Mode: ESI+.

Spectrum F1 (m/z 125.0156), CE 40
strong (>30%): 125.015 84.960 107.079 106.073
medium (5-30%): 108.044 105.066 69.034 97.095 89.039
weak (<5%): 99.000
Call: Low-mass fragments fit 89.039 C7H5+. Eluted at 165 s.

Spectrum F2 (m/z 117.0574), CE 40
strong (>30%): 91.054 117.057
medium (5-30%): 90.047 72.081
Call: Not annotated. Eluted at 165 s.

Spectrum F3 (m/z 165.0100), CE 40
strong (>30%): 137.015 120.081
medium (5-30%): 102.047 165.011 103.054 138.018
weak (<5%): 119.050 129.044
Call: Mass differences fit CO to 137.015. Eluted at 165 s.

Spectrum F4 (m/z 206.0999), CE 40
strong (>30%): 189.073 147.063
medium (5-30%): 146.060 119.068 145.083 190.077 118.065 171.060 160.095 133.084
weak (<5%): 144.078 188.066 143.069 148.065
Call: Ion formula C11H13N2O2+; adduct and structure open. What was isolated is the M+1 isotope of that ion. Eluted at 165 s.

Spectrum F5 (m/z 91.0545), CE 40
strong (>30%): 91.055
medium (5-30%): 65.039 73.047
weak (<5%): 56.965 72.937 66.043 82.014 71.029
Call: Likely siloxane background ion. Eluted at 165 s.

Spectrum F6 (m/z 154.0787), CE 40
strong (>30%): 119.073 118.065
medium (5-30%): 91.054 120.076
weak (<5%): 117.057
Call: Not annotated. The spectrum may be mixed. Eluted at 165 s.

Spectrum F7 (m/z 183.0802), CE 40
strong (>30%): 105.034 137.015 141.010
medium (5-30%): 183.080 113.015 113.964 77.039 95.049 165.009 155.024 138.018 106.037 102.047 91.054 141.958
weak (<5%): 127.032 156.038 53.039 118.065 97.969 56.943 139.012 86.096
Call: Tentatively Benzophenone, O=C(c1ccccc1)c1ccccc1 (C13H10O, [M+H]+). Some main peaks are unassigned, so the spectrum may be mixed. The spectrum may be mixed. Eluted at 166 s.

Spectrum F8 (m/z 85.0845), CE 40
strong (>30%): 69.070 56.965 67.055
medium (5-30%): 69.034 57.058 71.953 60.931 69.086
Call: Unknown. Eluted at 167 s.

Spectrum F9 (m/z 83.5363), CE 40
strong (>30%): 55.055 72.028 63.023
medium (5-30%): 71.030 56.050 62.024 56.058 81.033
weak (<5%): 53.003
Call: No confident match or formula. The spectrum may be mixed. Eluted at 167 s.

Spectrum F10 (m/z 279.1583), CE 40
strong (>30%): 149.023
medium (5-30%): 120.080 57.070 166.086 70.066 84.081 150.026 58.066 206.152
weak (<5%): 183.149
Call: Tentative formulas, best first: C16H23O4+ 0.78. If right, neutral C16H22O4, [M+H]+. Assuming C16H23O4+: main product ions: 149.023 C8H5O3+, 57.070 C4H9+. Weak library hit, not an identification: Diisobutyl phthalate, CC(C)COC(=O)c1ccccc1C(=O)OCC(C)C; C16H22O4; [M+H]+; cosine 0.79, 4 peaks. Eluted at 167 s.

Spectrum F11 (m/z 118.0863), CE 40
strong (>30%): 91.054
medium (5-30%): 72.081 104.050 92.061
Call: Tentative composition C5H12NO2+. The spectrum may be mixed. Eluted at 167 s.

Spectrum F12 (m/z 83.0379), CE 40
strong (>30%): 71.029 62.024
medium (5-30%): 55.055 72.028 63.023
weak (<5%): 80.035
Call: No annotation. The spectrum may be mixed. Eluted at 168 s.

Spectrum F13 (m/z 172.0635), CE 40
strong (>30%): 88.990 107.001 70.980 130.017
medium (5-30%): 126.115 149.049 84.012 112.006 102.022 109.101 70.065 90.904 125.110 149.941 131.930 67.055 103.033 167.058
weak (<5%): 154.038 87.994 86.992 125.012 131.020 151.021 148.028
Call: Mass differences fit C3H6 to 130.017. Low-mass fragments fit 109.101 C8H13+, 70.065 C4H8N+, 67.055 C5H7+. Eluted at 169 s.

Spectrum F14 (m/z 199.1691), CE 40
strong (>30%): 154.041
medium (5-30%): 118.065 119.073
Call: Ion formula C12H23O2+; adduct and structure open. This scan alone may not settle the call. Some main peaks are unassigned, so the spectrum may be mixed. Eluted at 170 s.

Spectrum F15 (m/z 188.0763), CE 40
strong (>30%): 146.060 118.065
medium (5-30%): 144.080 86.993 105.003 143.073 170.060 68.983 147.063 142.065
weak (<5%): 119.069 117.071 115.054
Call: Unassigned. The spectrum may be mixed. Eluted at 172 s.

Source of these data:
Organism or sample type: Homo sapiens
Instrument: Thermo Q Exactive HF-X Orbitrap
Study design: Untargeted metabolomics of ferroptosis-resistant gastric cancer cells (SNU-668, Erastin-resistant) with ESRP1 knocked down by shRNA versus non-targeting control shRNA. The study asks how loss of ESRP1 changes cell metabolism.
Method: positive ion mode
Genotype: non-targeting control shRNA
Material: gastric cancer cells
Strain: SNU-668 Erastin-resistant
Sample: treatment: Control
Project: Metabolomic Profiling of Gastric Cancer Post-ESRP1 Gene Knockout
